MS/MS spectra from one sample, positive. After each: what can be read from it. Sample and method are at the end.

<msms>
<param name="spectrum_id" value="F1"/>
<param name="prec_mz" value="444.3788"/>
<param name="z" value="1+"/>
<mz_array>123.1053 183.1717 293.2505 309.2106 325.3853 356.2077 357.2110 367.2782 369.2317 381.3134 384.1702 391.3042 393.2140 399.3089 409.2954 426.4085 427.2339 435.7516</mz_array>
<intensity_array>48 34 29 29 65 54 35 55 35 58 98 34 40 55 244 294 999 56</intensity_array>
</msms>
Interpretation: Reads as siloxane background ion. A better scan would help confirm this. (p = 0.93). Eluted at 10.5 min.

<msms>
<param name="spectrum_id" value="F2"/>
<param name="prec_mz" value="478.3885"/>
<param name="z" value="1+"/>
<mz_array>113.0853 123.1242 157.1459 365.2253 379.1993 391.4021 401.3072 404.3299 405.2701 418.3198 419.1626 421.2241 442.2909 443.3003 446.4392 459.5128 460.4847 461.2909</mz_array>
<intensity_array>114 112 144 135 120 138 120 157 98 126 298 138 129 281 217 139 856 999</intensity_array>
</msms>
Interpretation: Tentative composition C29H52NO4+. A better scan would help confirm this. Eluted at 11.8 min.

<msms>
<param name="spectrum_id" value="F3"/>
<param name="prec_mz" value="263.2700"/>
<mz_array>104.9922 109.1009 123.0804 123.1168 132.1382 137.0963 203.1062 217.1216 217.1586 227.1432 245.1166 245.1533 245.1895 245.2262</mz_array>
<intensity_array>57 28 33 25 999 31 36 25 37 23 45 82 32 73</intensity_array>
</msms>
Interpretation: Tentative composition C14H35N2O2+. (p = 0.74). Eluted at 10.6 min.

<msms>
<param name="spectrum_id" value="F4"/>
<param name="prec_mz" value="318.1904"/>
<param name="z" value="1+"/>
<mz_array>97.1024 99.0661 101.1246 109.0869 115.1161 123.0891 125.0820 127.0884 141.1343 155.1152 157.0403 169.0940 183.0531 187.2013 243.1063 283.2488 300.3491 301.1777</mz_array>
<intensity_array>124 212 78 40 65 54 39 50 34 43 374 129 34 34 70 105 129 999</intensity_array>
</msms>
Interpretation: The ion is C15H28NO6+. A better scan would help confirm this. Some main peaks are unassigned, so the spectrum may be mixed. Eluted at 10.9 min.

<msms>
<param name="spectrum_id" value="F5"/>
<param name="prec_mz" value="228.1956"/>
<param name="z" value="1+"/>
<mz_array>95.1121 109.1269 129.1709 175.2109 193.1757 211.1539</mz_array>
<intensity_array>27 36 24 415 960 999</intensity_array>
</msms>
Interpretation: Tentative composition C13H26NO2+. A better scan would help confirm this. Some main peaks are unassigned, so the spectrum may be mixed. Eluted at 10.5 min.

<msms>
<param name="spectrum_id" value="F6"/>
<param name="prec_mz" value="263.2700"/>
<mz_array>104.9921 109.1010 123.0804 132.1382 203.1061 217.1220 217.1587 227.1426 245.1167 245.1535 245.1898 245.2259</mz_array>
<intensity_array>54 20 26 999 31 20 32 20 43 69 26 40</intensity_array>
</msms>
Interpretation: Tentative composition C14H35N2O2+. (p = 0.74). Eluted at 12.5 min.

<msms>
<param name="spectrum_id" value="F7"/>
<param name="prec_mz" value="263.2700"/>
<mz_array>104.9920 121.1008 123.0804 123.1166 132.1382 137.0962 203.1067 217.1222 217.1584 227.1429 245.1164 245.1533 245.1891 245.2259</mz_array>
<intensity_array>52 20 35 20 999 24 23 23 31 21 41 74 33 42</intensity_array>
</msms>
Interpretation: Tentative composition C14H35N2O2+. (p = 0.74). Eluted at 12.0 min.

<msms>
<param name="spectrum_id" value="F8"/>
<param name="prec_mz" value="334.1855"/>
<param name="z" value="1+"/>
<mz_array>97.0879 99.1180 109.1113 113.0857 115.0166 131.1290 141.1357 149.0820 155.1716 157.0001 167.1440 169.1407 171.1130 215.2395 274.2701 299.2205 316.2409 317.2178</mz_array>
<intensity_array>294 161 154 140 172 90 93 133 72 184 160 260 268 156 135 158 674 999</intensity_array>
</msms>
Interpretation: The ion is C15H28NO7+. A better scan would help confirm this. Eluted at 11.4 min.

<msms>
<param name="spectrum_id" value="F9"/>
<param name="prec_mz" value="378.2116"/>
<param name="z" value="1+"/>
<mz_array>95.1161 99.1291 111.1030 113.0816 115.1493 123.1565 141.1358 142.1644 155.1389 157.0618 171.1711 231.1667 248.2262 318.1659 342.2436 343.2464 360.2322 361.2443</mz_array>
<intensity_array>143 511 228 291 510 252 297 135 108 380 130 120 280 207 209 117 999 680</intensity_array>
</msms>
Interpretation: Fragments with one fitting formula: 113.0816 C4H9N4+. No formula scored well. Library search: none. Eluted at 12.1 min.

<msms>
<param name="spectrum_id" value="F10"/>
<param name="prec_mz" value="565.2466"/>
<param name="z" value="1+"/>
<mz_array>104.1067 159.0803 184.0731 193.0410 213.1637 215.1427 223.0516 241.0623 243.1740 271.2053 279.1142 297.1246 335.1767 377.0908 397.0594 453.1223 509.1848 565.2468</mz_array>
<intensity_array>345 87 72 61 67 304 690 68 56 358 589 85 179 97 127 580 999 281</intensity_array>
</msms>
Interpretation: Losses from the precursor: C4H8 to 509.1848. Tentative composition C29H43O7P2+. (p = 0.58). Eluted at 12.3 min.

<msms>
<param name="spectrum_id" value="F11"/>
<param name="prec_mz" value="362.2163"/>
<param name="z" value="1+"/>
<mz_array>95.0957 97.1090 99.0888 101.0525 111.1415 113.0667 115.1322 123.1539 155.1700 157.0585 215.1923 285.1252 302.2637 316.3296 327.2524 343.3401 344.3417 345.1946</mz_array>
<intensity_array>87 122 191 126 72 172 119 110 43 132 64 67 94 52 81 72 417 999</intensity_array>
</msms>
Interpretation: The ion is C17H32NO7+. A better scan would help confirm this. Eluted at 10.2 min.

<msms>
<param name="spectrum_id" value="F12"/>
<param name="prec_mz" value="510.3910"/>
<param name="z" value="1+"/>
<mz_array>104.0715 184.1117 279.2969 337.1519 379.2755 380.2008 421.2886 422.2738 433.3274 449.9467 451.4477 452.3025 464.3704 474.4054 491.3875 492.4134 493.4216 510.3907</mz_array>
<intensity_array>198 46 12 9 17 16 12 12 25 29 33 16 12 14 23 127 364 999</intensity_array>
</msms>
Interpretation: Tentative composition C26H57NO6P+. Eluted at 10.1 min.

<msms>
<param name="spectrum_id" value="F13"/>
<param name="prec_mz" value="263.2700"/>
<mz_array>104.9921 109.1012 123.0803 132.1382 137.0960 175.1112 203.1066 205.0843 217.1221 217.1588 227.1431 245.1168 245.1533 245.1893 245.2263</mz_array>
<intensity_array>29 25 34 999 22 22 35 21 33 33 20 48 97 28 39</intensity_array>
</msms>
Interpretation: Tentative composition C14H35N2O2+. (p = 0.74). Eluted at 11.5 min.

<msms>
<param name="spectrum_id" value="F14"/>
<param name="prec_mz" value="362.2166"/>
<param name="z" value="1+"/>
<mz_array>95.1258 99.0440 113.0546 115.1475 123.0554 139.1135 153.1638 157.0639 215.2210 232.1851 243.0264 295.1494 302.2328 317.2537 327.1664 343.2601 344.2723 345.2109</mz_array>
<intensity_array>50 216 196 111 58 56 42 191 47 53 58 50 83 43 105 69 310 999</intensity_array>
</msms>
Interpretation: The ion is C17H32NO7+. A better scan would help confirm this. Eluted at 12.5 min.

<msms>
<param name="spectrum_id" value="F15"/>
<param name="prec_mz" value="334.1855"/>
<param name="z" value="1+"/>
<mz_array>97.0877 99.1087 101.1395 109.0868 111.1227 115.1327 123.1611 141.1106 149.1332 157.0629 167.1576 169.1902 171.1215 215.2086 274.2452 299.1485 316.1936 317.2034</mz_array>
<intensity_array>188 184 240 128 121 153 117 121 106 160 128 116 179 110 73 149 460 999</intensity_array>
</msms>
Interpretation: Losses from the precursor: H2O + NH3 to 299.1485. No formula scored well. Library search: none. Eluted at 10.9 min.

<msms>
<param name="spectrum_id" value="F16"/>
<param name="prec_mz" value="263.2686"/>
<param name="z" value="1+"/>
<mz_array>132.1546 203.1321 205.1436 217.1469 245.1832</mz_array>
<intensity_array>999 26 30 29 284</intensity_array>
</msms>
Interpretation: Tentative composition C14H35N2O2+. A better scan would help confirm this. Some main peaks are unassigned, so the spectrum may be mixed. Eluted at 11.0 min.

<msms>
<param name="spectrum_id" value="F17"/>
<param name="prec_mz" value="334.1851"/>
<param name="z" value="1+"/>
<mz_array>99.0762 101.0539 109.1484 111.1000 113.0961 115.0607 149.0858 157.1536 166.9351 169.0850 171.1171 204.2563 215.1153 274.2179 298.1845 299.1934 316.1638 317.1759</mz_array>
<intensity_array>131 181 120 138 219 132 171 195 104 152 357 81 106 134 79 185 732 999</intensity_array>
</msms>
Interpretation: Tentative composition C15H28NO7+. A better scan would help confirm this. Eluted at 13.0 min.

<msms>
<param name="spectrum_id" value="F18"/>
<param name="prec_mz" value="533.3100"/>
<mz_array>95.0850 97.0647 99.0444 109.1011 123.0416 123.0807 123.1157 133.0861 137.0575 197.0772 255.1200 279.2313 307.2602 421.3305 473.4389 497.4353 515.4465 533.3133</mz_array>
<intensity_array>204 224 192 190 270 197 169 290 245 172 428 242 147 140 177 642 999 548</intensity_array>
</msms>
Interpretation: Tentative composition C30H45O8+. A better scan would help confirm this. Eluted at 11.6 min.

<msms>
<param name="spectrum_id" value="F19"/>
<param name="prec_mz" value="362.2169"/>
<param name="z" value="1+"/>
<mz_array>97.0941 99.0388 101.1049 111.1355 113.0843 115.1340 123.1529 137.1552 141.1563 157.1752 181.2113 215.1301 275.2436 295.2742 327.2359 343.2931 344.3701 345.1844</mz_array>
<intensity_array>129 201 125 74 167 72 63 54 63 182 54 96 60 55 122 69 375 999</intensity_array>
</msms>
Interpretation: The ion is C17H32NO7+. A better scan would help confirm this. Eluted at 12.1 min.

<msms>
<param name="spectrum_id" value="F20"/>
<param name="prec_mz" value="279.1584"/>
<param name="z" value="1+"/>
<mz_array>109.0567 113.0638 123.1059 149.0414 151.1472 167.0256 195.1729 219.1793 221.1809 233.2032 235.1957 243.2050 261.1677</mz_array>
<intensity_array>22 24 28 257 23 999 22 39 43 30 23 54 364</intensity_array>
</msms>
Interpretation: The ion is C16H23O4+. A better scan would help confirm this. Some main peaks are unassigned, so the spectrum may be mixed. Eluted at 11.8 min.

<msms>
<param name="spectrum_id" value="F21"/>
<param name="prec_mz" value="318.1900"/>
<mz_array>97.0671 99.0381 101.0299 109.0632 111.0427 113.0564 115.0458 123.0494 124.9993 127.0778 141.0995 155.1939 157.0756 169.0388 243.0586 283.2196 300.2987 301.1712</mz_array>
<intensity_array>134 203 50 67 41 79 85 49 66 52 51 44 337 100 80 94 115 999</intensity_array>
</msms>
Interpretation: The ion is C15H28NO6+. A better scan would help confirm this. Some main peaks are unassigned, so the spectrum may be mixed. Eluted at 11.7 min.

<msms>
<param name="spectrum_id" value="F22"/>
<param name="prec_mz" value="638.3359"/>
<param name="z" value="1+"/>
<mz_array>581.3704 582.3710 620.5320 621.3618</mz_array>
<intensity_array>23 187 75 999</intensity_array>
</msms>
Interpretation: Tentative composition C33H54NO7P2+. Another ion of the same compound would help confirm this. Some main peaks are unassigned, so the spectrum may be mixed. Eluted at 12.3 min.

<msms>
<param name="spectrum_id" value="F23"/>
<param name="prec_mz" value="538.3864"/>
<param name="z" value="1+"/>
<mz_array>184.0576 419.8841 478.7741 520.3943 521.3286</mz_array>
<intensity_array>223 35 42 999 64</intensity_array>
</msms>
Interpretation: Tentative composition C27H57NO7P+. Some main peaks are unassigned, so the spectrum may be mixed. Eluted at 10.2 min.

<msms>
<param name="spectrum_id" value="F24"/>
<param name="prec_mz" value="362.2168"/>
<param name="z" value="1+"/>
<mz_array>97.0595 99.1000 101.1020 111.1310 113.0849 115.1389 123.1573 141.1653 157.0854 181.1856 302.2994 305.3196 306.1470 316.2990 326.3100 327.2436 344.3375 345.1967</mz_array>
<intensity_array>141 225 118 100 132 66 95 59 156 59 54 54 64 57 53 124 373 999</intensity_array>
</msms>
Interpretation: The ion is C17H32NO7+. A better scan would help confirm this. Eluted at 10.7 min.

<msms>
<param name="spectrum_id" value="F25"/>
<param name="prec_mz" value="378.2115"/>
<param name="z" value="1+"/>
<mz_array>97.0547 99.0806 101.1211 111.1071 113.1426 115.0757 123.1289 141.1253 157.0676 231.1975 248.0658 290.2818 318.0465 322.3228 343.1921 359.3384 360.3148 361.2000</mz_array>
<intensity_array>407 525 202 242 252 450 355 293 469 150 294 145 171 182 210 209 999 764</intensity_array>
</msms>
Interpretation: Fragments with one fitting formula: 115.0757 C6H11O2+, 99.0806 C6H11O+. No formula scored well. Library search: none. Eluted at 12.5 min.

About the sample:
MS platform: LTQ Velos ETD
Study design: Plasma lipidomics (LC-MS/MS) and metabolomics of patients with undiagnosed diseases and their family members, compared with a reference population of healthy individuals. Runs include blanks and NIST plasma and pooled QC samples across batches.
Method: LC-MS/MS lipidomics, positive mode
Run type: pooled QC
Title: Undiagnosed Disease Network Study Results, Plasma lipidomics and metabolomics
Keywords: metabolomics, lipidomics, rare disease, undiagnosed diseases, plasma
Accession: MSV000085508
